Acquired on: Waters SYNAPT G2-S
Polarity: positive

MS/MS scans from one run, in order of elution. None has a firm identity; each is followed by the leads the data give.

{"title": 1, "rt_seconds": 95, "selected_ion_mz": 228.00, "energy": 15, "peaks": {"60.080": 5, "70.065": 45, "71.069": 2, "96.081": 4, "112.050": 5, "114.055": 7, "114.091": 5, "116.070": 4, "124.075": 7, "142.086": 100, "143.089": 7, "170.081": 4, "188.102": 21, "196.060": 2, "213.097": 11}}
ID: Formula: undetermined. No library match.

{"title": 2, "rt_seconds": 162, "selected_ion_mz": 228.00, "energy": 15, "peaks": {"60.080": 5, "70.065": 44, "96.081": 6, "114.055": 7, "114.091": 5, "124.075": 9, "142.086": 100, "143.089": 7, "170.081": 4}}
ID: Formula: undetermined. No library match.

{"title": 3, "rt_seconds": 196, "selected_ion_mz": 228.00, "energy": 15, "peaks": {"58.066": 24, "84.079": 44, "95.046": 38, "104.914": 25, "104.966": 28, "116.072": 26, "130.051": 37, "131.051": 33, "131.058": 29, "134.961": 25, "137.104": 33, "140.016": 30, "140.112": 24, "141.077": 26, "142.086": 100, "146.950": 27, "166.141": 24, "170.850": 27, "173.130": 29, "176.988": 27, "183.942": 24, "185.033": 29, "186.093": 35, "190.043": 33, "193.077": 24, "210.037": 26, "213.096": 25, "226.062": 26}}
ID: Formula: undetermined. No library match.

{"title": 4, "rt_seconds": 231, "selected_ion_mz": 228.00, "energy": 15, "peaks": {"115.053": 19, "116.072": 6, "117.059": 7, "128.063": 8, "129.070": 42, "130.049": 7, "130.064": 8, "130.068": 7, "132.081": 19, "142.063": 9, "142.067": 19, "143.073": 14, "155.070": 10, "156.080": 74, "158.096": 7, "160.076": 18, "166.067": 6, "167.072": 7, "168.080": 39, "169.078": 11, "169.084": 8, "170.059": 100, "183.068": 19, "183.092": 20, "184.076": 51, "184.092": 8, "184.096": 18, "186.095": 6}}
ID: Formula: undetermined. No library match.

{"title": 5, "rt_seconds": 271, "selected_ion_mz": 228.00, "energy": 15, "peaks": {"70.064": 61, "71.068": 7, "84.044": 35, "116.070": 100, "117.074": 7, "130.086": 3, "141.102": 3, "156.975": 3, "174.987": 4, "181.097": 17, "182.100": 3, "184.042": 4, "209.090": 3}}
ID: Formula: undetermined. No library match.

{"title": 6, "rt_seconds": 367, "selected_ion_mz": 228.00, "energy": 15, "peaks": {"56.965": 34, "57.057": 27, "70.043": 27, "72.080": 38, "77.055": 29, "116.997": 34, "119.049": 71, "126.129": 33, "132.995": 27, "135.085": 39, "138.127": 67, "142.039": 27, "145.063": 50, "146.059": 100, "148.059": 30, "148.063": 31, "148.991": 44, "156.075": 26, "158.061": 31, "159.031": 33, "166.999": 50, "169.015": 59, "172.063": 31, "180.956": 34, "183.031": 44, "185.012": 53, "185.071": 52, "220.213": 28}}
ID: Formula: undetermined. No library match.

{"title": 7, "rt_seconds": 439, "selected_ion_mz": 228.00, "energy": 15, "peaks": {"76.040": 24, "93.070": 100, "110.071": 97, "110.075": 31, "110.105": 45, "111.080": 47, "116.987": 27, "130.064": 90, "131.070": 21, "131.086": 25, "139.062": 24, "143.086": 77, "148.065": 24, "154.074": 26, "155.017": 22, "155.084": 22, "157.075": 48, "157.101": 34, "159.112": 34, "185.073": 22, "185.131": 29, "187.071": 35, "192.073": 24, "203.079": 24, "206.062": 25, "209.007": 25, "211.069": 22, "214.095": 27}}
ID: Formula: undetermined. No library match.

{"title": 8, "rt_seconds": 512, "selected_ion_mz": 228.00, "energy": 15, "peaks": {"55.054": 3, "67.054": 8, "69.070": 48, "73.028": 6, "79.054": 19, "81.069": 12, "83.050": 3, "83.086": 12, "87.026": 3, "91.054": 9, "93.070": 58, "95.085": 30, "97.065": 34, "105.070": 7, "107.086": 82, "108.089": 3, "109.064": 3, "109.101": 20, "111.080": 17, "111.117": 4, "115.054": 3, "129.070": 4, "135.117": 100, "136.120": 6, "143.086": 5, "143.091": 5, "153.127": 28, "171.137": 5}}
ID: Formula: undetermined. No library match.

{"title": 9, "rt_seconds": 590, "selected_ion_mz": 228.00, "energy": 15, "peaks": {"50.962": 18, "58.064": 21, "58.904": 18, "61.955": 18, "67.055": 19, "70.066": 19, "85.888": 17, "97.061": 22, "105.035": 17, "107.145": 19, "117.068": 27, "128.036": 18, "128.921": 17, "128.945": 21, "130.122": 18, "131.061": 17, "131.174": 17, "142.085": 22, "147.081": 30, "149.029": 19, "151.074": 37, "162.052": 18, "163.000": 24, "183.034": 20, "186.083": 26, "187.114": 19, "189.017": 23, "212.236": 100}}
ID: Formula: undetermined. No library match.

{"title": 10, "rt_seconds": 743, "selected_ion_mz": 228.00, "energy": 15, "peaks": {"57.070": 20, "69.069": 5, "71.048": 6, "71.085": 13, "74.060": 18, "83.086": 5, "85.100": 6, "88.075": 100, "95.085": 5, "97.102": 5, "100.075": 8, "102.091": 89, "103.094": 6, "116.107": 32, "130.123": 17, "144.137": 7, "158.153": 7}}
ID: Formula: undetermined. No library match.
